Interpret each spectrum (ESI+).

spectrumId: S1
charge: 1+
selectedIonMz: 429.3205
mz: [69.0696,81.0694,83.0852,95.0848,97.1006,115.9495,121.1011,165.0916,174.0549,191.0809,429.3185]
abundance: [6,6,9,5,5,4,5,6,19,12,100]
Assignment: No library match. Formula: undetermined. RT 15.5 min.

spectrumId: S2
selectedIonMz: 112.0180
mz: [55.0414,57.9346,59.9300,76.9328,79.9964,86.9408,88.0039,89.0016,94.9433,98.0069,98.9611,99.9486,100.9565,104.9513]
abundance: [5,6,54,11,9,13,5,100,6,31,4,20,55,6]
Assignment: Likely inorganic or metal-containing ion. RT 15.3 min.

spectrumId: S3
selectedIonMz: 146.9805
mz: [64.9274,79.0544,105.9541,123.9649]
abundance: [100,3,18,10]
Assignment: Likely inorganic or metal-containing ion. A better scan would help confirm this. RT 15.5 min.

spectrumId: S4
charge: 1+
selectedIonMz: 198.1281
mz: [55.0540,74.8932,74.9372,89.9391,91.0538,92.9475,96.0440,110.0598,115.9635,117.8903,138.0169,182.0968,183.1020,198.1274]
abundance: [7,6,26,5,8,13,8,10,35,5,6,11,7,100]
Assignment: Ion formula probably C14H16N+. This spectrum alone may not be enough to confirm it. RT 15.7 min.

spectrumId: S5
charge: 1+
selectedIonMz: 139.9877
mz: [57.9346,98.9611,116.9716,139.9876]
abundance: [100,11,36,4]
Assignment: Likely inorganic or metal-containing ion. RT 15.8 min.

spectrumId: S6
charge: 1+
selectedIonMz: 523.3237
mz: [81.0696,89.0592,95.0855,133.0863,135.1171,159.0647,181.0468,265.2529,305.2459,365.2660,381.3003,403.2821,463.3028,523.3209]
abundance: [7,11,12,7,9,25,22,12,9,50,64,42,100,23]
label: ["C6H9+",null,"C7H11+",null,"C10H15+","C7H11O4+","C7H10NaO4+","C18H33O+",null,null,"C23H41O4+",null,"C25H44NaO6+ (loss of C2H4O2)","C27H48NaO8+ precursor"]
Assignment: Likely formula C27H48O8 ([M+Na]+, ion C27H48NaO8+). RT 15.7 min.
Chance of each structure for C27H48O8 [M+Na]+: 2,3-diacetyloxypropyl 12-acetyloxyoctadecanoate, CCCCCCC(CCCCCCCCCCC(=O)OCC(COC(C)=O)OC(C)=O)OC(C)=O 0.30 | 1,3-diacetyloxypropan-2-yl 12-acetyloxyoctadecanoate, CCCCCCC(CCCCCCCCCCC(=O)OC(COC(C)=O)COC(C)=O)OC(C)=O 0.13 | CCCCCCCC(CCCCCCCCCC(=O)OCC(COC(C)=O)OC(C)=O)OC(C)=O 0.10 | 2,3-diacetyloxypropyl 10-acetyloxyoctadecanoate, CCCCCCCCC(CCCCCCCCC(=O)OCC(COC(C)=O)OC(C)=O)OC(C)=O 0.05 | 2,3-diacetyloxypropyl 3-acetyloxyoctadecanoate, CCCCCCCCCCCCCCCC(CC(=O)OCC(COC(C)=O)OC(C)=O)OC(C)=O 0.04 | other 0.38

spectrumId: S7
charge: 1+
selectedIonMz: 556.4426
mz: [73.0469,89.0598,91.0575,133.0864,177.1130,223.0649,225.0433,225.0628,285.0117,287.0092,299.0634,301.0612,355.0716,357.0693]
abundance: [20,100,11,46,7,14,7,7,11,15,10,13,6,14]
label: [null,"C4H9O2+",null,"C6H13O3+",null,null,null,null,null,null,null,null,null,null]
Assignment: Likely formula C28H58O9 ([M+NH4]+, ion C28H62NO9+). Class: Organooxygen compounds. RT 15.2 min.
Chance of each structure for C28H58O9 [M+NH4]+: Octaethylene glycol monododecyl ether, CCCCCCCCCCCCOCCOCCOCCOCCOCCOCCOCCOCCO 0.47 | other 0.53

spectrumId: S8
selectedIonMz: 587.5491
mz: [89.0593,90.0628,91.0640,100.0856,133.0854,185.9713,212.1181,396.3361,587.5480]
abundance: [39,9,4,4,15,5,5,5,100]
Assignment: Tentatively N-[2-(hexadecanoylamino)ethyl]octadecanamide, CCCCCCCCCCCCCCCCCC(=O)NCCNC(=O)CCCCCCCCCCCCCCC or a related isomer (C36H72N2O2, [M+Na]+). Another ion of the same compound would help confirm this. RT 15.7 min.

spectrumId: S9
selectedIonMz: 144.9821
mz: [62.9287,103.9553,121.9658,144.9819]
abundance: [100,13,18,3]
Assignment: Likely inorganic or metal-containing ion. RT 15.7 min.

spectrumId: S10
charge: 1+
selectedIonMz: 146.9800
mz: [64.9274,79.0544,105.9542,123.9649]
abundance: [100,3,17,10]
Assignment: Likely inorganic or metal-containing ion. A better scan would help confirm this. RT 16.0 min.

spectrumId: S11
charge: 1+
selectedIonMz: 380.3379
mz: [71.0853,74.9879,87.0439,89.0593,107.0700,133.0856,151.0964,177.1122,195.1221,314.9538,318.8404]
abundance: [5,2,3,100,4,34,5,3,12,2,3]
label: ["C5H11+",null,null,null,null,null,"C6H15O4+",null,"C8H19O5+",null,null]
Assignment: [M+NH4]+ of C20H42O5; probably 3,6,9,12-Tetraoxatetracosan-1-ol, CCCCCCCCCCCCOCCOCCOCCOCCO or a near isomer. Class: Organooxygen compounds. RT 15.5 min.
Chance of each structure for C20H42O5 [M+NH4]+: 3,6,9,12-Tetraoxatetracosan-1-ol, CCCCCCCCCCCCOCCOCCOCCOCCO 0.34 | 2-[2-[2-(2-dodecan-2-yloxyethoxy)ethoxy]ethoxy]ethanol, CCCCCCCCCCC(C)OCCOCCOCCOCCO 0.09 | 2-[2-[2-(2-dodecan-3-yloxyethoxy)ethoxy]ethoxy]ethanol, CCCCCCCCCC(CC)OCCOCCOCCOCCO 0.06 | other 0.51

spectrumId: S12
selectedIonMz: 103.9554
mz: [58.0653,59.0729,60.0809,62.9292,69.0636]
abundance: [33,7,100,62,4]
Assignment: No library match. Formula: undetermined. RT 15.8 min.

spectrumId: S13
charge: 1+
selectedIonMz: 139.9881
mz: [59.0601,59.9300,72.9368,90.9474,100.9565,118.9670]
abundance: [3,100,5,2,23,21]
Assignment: Likely inorganic or metal-containing ion. RT 15.3 min.

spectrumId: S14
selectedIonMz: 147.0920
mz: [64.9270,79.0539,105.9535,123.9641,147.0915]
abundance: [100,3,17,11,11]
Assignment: Ion formula probably C9H11N2+. This spectrum alone may not be enough to confirm it. Much of the strong signal is not assigned to this ion. RT 15.6 min.

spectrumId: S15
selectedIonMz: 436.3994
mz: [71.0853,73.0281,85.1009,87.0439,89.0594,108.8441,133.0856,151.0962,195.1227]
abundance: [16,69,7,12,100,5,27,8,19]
label: ["C5H11+","C3H5O2+","C6H13+","C4H7O2+",null,null,null,"C6H15O4+","C8H19O5+"]
Assignment: Tentatively 2-[2-[2-(2-hexadecoxyethoxy)ethoxy]ethoxy]ethanol, CCCCCCCCCCCCCCCCOCCOCCOCCOCCO or a related isomer (C24H50O5, [M+NH4]+). RT 16.0 min.
Chance of each structure for C24H50O5 [M+NH4]+: 2-[2-[2-(2-hexadecoxyethoxy)ethoxy]ethoxy]ethanol, CCCCCCCCCCCCCCCCOCCOCCOCCOCCO 0.65 | other 0.35

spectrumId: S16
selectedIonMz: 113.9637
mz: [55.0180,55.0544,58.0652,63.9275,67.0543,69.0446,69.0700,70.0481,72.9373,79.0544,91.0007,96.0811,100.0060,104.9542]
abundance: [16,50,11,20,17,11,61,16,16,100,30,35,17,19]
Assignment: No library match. Formula: undetermined. RT 15.6 min.

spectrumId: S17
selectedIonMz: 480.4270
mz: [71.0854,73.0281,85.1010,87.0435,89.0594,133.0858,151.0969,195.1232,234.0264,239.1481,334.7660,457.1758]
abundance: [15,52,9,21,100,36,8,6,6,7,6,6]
label: ["C5H11+","C3H5O2+","C6H13+","C4H7O2+",null,null,"C6H15O4+","C8H19O5+",null,"C10H23O6+",null,null]
Assignment: Ion formula probably C26H58NO6+. RT 15.9 min.
Chance of each structure for C26H54O6 [M+NH4]+: 2-[2-[2-[2-(2-hexadecoxyethoxy)ethoxy]ethoxy]ethoxy]ethanol, CCCCCCCCCCCCCCCCOCCOCCOCCOCCOCCO 0.11 | other 0.89

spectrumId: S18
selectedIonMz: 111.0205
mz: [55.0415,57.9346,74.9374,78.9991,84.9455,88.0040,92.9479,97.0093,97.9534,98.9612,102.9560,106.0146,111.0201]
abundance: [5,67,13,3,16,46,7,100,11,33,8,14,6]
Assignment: Likely inorganic or metal-containing ion. RT 15.6 min.

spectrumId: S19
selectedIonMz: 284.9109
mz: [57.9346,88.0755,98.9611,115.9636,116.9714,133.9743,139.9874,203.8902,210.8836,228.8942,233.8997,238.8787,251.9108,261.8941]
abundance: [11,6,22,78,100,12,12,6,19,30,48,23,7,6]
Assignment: Likely inorganic or metal-containing ion. RT 15.8 min.

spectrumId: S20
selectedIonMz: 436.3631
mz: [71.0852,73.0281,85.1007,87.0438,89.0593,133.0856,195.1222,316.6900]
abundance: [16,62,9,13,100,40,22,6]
label: ["C5H11+","C3H5O2+","C6H13+","C4H7O2+",null,null,"C8H19O5+",null]
Assignment: Likely formula C23H46O6 ([M+NH4]+, ion C23H50NO6+). Class: Carboxylic acids and derivatives. RT 16.0 min.
Chance of each structure for C23H46O6 [M+NH4]+: CCCCCCCCCCCCCCOCCOCCOCCOCCOC=O (in silico) 0.21 | other 0.79

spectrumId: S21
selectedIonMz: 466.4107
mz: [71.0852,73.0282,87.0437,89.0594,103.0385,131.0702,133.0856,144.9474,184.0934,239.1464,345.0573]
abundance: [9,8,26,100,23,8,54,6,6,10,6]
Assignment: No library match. Formula: undetermined. RT 15.4 min.

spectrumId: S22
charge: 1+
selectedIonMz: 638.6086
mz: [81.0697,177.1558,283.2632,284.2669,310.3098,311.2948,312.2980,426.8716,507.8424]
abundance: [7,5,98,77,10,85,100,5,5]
label: ["C6H9+",null,"C18H35O2+",null,"C20H40NO+","C20H39O2+",null,null,null]
Assignment: Ion formula probably C40H80NO4+. RT 15.7 min.

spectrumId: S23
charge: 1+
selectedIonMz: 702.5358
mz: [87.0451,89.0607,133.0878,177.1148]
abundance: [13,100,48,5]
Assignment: Ion formula probably C35H76NO12+. RT 15.3 min.

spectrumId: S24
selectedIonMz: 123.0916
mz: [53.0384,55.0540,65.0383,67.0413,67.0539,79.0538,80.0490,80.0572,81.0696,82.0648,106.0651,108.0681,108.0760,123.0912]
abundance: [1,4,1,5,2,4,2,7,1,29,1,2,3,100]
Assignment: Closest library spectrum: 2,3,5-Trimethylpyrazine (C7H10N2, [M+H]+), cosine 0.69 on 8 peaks; too weak to name it. Ranked ion formulas (unconfirmed): C7H11N2+, score 0.88. The first would be C7H10N2 as [M+H]+. If C7H11N2+: fragments: 82.0648 C5H8N+, 80.0490 C5H6N+, 79.0538 C6H7+, 67.0539 C5H7+, 65.0383 C5H5+, 55.0540 C4H7+, 53.0384 C4H5+. RT 15.7 min.

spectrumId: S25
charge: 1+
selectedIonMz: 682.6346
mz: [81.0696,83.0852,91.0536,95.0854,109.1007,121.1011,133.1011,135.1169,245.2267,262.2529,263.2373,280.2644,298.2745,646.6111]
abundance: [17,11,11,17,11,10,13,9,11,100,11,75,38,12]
label: ["C6H9+","C6H11+","C7H7+","C7H11+","C8H13+","C9H13+","C10H13+","C10H15+","C18H29+","C18H32N+","C18H31O+","C18H34NO+","C18H36NO2+","C42H80NO3+ (loss of 2 H2O)"]
Assignment: A weak lead: Cer 42:1;O4, C42H83NO5, [M+H]+. RT 15.4 min.

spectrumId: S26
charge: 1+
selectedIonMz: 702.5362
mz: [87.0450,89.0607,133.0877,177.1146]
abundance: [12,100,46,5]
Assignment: Ion formula probably C35H76NO12+. RT 15.9 min.

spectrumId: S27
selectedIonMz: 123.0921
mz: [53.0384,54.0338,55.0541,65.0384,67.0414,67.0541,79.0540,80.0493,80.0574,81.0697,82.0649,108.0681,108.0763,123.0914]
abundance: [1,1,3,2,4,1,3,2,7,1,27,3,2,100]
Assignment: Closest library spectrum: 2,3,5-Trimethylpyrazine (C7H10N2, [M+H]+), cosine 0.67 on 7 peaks; too weak to name it. Ranked ion formulas (unconfirmed): C7H11N2+, score 0.86. The first would be C7H10N2 as [M+H]+. If C7H11N2+: fragments: 82.0649 C5H8N+, 81.0697 C6H9+, 80.0493 C5H6N+, 79.0540 C6H7+, 67.0541 C5H7+, 65.0384 C5H5+, 55.0541 C4H7+, 53.0384 C4H5+. RT 15.4 min.

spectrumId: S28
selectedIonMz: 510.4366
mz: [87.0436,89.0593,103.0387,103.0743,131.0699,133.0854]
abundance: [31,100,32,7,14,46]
label: ["C4H7O2+",null,"C4H7O3+","C5H11O2+","C6H11O3+",null]
Assignment: Tentatively CCCCCCCCCCCCCCCOCCOCCOCCOCCOCCOCCO or a related isomer (C27H56O7, [M+NH4]+). RT 15.3 min.
Chance of each structure for C27H56O7 [M+NH4]+: CCCCCCCCCCCCCCCOCCOCCOCCOCCOCCOCCO 0.68 | other 0.32

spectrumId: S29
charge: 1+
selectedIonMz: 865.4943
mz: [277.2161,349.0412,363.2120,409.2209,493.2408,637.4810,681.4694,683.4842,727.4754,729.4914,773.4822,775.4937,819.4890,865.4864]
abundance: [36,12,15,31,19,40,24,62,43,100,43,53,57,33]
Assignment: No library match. Formula: undetermined. Mass differences fit CH2O2 to 819.4890. RT 15.8 min.

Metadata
Method: Orbitrap ID-X, LC-MS/MS
Run type: standard
Data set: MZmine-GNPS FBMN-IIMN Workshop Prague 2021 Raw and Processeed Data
